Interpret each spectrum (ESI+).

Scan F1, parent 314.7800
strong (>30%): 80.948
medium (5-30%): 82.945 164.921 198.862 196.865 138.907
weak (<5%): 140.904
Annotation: Reads as inorganic or metal-containing ion. Retention 0.8 min.

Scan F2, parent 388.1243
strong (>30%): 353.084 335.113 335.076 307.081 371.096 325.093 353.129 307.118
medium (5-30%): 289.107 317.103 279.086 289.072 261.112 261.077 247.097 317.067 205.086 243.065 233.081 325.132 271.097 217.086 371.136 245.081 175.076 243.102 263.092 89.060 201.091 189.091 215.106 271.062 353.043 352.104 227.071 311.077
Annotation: C16H22NO10+; most likely C16H18O10 as [M+NH4]+. No structure assigned. Retention 1.1 min.
Fragment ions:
352.104 C16H18NO8+ loss of 2 H2O
335.076 C16H15O8+ loss of 2 H2O + NH3
325.093 C15H17O8+ loss of CH5NO2
317.067 C16H13O7+ loss of H9NO3
311.077 C14H15O8+ loss of C2H7NO2
307.081 C15H15O7+ loss of CH7NO3
289.072 C15H13O6+ loss of CH9NO4
279.086 C14H15O6+
263.092 C14H15O5+
261.112 C15H17O4+
261.077 C14H13O5+
247.097 C14H15O4+
245.081 C14H13O4+
243.102 C15H15O3+
243.065 C14H11O4+
233.081 C13H13O4+
227.071 C14H11O3+
217.086 C13H13O3+
215.106 C14H15O2+
205.086 C12H13O3+
201.091 C13H13O2+
189.091 C12H13O2+
175.076 C11H11O2+
89.060 C4H9O2+

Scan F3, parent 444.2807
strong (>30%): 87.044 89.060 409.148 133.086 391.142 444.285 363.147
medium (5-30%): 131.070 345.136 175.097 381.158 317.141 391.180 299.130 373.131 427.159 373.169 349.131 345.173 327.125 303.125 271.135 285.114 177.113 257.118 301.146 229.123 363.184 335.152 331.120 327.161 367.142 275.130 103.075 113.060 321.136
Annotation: C19H42NO10+; most likely C19H38O10 as [M+NH4]+. No structure assigned. Retention 4.7 min.

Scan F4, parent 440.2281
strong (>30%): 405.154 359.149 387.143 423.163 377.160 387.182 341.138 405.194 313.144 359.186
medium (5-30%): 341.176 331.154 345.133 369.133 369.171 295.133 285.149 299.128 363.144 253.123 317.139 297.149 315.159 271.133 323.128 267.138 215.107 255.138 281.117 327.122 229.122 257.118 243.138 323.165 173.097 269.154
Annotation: C22H34NO8+; most likely C22H30O8 as [M+NH4]+. No structure assigned. Retention 5.2 min.
Fragment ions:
387.182 C22H27O6+ loss of 2 H2O + NH3
377.160 C20H25O7+ loss of C2H9NO
369.171 C22H25O5+ loss of H9NO3
363.144 C19H23O7+ loss of C3H11NO
359.186 C21H27O5+ loss of CH7NO3
359.149 C20H23O6+ loss of C2H11NO2
345.133 C19H21O6+ loss of C3H13NO2
341.176 C21H25O4+ loss of CH9NO4
341.138 C20H21O5+ loss of C2H13NO3
331.154 C19H23O5+
327.122 C19H19O5+
323.165 C21H23O3+
323.128 C20H19O4+
315.159 C19H23O4+
313.144 C19H21O4+
297.149 C19H21O3+
295.133 C19H19O3+
243.138 C16H19O2+
229.122 C15H17O2+
215.107 C14H15O2+
173.097 C12H13O+

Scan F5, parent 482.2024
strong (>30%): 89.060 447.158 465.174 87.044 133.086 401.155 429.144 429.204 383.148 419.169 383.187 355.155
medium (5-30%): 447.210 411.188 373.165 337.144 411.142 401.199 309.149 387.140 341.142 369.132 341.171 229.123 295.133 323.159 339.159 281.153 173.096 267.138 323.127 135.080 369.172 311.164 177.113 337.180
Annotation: C23H32NO10+; most likely C23H28O10 as [M+NH4]+. No structure assigned. This scan alone may not settle the call. Retention 5.2 min.
Fragment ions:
383.148 C22H23O6+ loss of CH9NO4
373.165 C21H25O6+
355.155 C21H23O5+
339.159 C21H23O4+
337.180 C22H25O3+
337.144 C21H21O4+
323.127 C20H19O4+
311.164 C20H23O3+
309.149 C20H21O3+
281.153 C19H21O2+
267.138 C18H19O2+
229.123 C15H17O2+
177.113 C8H17O4+
173.096 C12H13O+
135.080 C9H11O+
133.086 C6H13O3+
89.060 C4H9O2+
87.044 C4H7O2+

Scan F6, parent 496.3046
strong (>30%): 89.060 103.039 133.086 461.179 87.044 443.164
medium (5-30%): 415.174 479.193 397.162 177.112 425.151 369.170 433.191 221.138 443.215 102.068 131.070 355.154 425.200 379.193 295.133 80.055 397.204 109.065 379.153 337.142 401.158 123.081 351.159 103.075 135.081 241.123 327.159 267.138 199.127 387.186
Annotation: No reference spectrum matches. Tentative formulas, best first: C23H47NO8P+ (score 0.12, explains 48%). Fragments with one fitting formula: 135.081 C9H11O+, 133.086 C6H13O3+, 131.070 C6H11O3+, 123.081 C8H11O+, 109.065 C7H9O+, 103.075 C5H11O2+, 103.039 C4H7O3+, 89.060 C4H9O2+, 87.044 C4H7O2+. Retention 5.4 min.

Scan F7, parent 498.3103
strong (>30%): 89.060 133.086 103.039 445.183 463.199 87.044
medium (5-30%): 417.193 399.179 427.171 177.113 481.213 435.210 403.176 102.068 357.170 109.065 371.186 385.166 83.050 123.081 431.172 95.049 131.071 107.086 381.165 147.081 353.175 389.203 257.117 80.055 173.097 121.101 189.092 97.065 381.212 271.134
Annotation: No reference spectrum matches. No formula scored well. Fragments with one fitting formula: 133.086 C6H13O3+, 131.071 C6H11O3+, 123.081 C8H11O+, 121.101 C9H13+, 109.065 C7H9O+, 107.086 C8H11+, 103.039 C4H7O3+, 97.065 C6H9O+, 95.049 C6H7O+, 89.060 C4H9O2+, 87.044 C4H7O2+, 83.050 C5H7O+. Retention 6.1 min.

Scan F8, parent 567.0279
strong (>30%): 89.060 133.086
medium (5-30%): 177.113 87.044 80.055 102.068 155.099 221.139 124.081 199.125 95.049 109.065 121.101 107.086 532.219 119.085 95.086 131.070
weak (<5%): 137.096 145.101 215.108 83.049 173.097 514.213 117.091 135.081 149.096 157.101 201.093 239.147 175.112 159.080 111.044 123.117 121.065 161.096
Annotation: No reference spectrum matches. Tentative formulas, best first: C17H22NaO16P2+ (score 0.11, explains 87%). Fragments with one fitting formula: 133.086 C6H13O3+, 131.070 C6H11O3+, 121.101 C9H13+, 119.085 C9H11+, 109.065 C7H9O+, 107.086 C8H11+, 95.086 C7H11+, 95.049 C6H7O+, 89.060 C4H9O2+, 87.044 C4H7O2+. Retention 6.2 min.

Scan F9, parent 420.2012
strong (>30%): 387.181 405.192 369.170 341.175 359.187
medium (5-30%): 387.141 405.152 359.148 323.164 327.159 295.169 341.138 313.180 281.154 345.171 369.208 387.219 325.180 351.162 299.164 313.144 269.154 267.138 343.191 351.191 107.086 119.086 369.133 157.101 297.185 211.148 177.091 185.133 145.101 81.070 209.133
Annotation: Reads as metal adduct ion. Retention 6.5 min.

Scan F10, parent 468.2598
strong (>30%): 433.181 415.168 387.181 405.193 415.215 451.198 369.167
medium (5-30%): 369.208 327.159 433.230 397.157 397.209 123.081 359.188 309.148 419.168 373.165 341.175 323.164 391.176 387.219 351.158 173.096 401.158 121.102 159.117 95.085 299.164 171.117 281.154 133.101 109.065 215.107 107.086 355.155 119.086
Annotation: Ion formula C24H38NO8+; adduct and structure open. Retention 6.6 min.

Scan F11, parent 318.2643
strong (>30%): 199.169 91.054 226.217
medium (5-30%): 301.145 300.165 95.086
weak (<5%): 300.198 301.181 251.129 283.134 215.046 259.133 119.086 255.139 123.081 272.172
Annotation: Ion formula probably C17H36NO4+. Retention 7.5 min.
Fragment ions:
226.217 C14H28NO+ loss of C3H8O3
199.169 C12H23O2+
95.086 C7H11+
91.054 C7H7+

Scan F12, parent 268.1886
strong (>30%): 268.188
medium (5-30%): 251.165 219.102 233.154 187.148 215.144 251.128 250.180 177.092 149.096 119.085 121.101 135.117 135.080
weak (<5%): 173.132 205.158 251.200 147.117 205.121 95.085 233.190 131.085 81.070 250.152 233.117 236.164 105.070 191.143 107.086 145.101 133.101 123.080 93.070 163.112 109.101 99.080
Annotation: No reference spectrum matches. No formula scored well. Fragments with one fitting formula: 135.080 C9H11O+, 119.085 C9H11+, 105.070 C8H9+, 99.080 C6H11O+, 95.085 C7H11+. Retention 7.5 min.

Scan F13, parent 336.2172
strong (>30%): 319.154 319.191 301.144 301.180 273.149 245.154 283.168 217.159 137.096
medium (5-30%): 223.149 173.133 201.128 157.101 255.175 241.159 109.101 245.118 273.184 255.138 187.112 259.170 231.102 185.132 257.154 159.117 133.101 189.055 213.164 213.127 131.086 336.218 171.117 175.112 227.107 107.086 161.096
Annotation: C19H30NO4+; most likely C19H26O4 as [M+NH4]+. No structure assigned. Retention 7.7 min.
Fragment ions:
336.218 precursor
319.191 C19H27O4+ loss of NH3
301.180 C19H25O3+ loss of H2O + NH3
273.149 C17H21O3+ loss of C2H9NO
259.170 C17H23O2+ loss of C2H7NO2
257.154 C17H21O2+ loss of C2H9NO2
255.175 C18H23O+ loss of CH7NO3
255.138 C17H19O2+ loss of C2H11NO2
245.154 C16H21O2+ loss of C3H9NO2
241.159 C17H21O+ loss of C2H9NO3
223.149 C17H19+
217.159 C15H21O+
213.164 C16H21+
201.128 C14H17O+
187.112 C13H15O+
185.132 C14H17+
175.112 C12H15O+
173.133 C13H17+
171.117 C13H15+
161.096 C11H13O+
159.117 C12H15+
157.101 C12H13+
137.096 C9H13O+
133.101 C10H13+
131.086 C10H11+
109.101 C8H13+
107.086 C8H11+

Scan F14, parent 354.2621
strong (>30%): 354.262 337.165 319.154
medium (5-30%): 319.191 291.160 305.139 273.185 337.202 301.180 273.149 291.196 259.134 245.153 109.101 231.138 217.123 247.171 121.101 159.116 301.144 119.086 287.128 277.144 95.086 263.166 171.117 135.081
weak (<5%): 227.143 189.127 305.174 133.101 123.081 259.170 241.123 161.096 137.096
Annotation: Ion formula probably C18H37NNaO4+. This ion alone may not settle the call. Some main peaks are unassigned, so the spectrum may be mixed. Retention 7.9 min.

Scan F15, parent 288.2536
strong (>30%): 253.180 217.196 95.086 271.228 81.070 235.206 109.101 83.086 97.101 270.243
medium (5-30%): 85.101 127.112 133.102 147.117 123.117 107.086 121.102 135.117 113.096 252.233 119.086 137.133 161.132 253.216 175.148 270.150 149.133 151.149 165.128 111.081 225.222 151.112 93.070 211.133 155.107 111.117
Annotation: Ion formula C16H34NO3+; adduct and structure open. Class: Fatty Acyls. Retention 8.0 min.
Fragment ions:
271.228 C16H31O3+ loss of NH3
270.243 C16H32NO2+ loss of H2O
253.216 C16H29O2+ loss of H2O + NH3
252.233 C16H30NO+ loss of 2 H2O
235.206 C16H27O+ loss of 2 H2O + NH3
225.222 C15H29O+ loss of CH5NO2
217.196 C16H25+ loss of H9NO3
175.148 C13H19+
155.107 C9H15O2+
151.149 C11H19+
151.112 C10H15O+
149.133 C11H17+
147.117 C11H15+
137.133 C10H17+
135.117 C10H15+
133.102 C10H13+
127.112 C8H15O+
123.117 C9H15+
121.102 C9H13+
119.086 C9H11+
113.096 C7H13O+
111.117 C8H15+
111.081 C7H11O+
109.101 C8H13+
107.086 C8H11+
97.101 C7H13+
95.086 C7H11+
93.070 C7H9+
85.101 C6H13+
83.086 C6H11+
81.070 C6H9+

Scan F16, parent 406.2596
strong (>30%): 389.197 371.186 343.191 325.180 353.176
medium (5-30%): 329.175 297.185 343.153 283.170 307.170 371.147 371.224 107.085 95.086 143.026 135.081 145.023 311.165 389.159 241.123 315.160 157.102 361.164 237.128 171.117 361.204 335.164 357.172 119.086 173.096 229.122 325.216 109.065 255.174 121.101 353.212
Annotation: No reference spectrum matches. No formula scored well. Fragments with one fitting formula: 171.117 C13H15+, 135.081 C9H11O+, 121.101 C9H13+, 119.086 C9H11+, 109.065 C7H9O+, 107.085 C8H11+, 95.086 C7H11+. Retention 8.0 min.

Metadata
Source given for the study: Ocean Environmental Samples
Mass spectrometer: Q Exactive
Run details: method: Q Exactive LC-MS
Data set: 220420 PlumesBlooms EnvMetabOrbi
Repository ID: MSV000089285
